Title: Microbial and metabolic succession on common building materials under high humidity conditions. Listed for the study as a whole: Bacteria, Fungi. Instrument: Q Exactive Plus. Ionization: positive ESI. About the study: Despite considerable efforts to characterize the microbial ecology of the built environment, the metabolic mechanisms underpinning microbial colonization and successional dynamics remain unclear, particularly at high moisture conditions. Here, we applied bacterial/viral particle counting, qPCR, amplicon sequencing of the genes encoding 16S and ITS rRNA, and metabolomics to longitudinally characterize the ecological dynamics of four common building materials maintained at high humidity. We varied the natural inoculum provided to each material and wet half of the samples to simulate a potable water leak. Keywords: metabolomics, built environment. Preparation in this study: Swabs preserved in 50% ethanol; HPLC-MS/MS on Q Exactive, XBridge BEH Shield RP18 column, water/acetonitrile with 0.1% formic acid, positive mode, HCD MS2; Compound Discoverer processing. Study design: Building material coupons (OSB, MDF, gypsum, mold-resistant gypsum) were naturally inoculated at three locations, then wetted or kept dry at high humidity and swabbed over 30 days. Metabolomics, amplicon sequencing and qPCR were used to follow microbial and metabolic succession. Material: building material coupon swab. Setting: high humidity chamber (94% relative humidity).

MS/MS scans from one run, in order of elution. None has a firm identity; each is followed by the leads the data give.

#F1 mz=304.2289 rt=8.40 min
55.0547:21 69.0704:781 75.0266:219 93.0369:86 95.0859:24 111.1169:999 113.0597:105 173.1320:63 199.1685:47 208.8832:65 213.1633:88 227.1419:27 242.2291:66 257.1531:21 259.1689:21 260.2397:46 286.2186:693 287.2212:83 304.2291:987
Formula candidates: C16H34NO2S+ 0.28. Mass differences fit H2O to 286.2186. Fragments with one fitting formula: 113.0597 C6H9O2+, 111.1169 C8H15+, 69.0704 C5H9+.

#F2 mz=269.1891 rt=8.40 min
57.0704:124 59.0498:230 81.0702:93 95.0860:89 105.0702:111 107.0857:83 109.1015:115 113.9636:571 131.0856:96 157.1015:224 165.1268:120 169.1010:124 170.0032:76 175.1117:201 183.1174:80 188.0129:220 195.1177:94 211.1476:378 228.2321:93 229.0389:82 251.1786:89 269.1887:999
Peaks explained: 211.1476 C16H19+, 59.0498 C3H7O+. Tentative composition C19H25O+. (p = 0.58)

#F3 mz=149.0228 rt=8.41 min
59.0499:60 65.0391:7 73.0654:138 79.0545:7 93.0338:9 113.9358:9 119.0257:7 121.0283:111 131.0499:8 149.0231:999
Composition C8H5O3+; not identified further. This scan alone may not settle the call.
